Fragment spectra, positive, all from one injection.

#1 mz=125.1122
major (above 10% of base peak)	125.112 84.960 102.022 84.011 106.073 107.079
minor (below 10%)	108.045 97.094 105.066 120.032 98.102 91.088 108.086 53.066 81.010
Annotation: No confident formula. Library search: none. The spectrum may be mixed. RT 288 s. CE 40.

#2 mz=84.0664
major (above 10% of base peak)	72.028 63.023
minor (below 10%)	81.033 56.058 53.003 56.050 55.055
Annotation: No confident formula. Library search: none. The spectrum may be mixed. RT 261 s. CE 40.

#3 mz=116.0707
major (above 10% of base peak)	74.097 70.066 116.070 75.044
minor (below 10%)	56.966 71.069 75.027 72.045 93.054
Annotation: Ion formula C5H10NO2+; adduct and structure open. This scan alone may not settle the call. The spectrum may be mixed. RT 272 s. CE 40.
Peaks:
  116.070 C5H10NO2+ precursor
  75.044 C3H7O2+ (loss of C2H3N)
  72.045 C3H6NO+ (loss of C2H4O)
  70.066 C4H8N+ (loss of CH2O2)

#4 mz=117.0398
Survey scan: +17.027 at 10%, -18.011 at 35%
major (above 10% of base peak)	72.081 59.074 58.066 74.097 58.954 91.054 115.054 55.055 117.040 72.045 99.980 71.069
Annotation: No confident formula. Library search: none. RT 231 s. CE 40.

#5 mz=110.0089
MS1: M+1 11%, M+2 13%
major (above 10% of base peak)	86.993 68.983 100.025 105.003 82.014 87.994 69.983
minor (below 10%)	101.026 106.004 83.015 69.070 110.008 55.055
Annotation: Probably not a sample metabolite as such: magnesium adduct ion, MgC3H4NO2+. RT 277 s. CE 40.

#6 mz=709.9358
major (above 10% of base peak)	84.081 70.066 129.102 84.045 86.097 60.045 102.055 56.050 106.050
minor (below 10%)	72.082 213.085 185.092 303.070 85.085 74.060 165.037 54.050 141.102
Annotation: Fragments with one fitting formula: 141.102 C7H13N2O+, 129.102 C6H13N2O+, 106.050 C3H8NO3+, 102.055 C4H8NO2+, 86.097 C5H12N+, 84.081 C5H10N+, 84.045 C4H6NO+, 74.060 C3H8NO+, 70.066 C4H8N+, 60.045 C2H6NO+, 56.050 C3H6N+. No confident formula. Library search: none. RT 267 s. CE 40.

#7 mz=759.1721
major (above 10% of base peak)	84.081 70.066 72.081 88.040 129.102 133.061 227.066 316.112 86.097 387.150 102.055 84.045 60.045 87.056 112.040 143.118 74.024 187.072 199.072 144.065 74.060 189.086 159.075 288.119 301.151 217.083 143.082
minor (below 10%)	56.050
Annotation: Fragments with one fitting formula: 144.065 C6H10NO3+, 143.118 C7H15N2O+, 129.102 C6H13N2O+, 112.040 C5H6NO2+, 102.055 C4H8NO2+, 88.040 C3H6NO2+, 87.056 C3H7N2O+, 86.097 C5H12N+, 84.081 C5H10N+, 84.045 C4H6NO+, 74.060 C3H8NO+, 72.081 C4H10N+, 70.066 C4H8N+. Ranked ion formulas (unconfirmed): C30H35N2O21+ (89% of fragment height). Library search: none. The spectrum may be mixed. RT 235 s. CE 40.

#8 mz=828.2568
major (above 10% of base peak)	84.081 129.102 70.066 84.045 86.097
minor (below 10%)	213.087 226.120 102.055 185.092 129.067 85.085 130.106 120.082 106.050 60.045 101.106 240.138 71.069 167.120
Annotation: Fragments with one fitting formula: 129.102 C6H13N2O+, 106.050 C3H8NO3+, 102.055 C4H8NO2+, 86.097 C5H12N+, 84.081 C5H10N+, 84.045 C4H6NO+, 70.066 C4H8N+. No confident formula. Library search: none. The spectrum may be mixed. RT 256 s. CE 40.

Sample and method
Species: Homo sapiens
Instrument: Thermo Q Exactive HF-X Orbitrap
Sample: method: positive ion mode; material: gastric cancer cells; genotype: non-targeting control shRNA; strain: SNU-668 Erastin-resistant; chromatography: Reversed phase; ACQUITY UPLC HSS T3 (100 x 2.1 mm, 1.8 µm); treatment: Control
Dataset: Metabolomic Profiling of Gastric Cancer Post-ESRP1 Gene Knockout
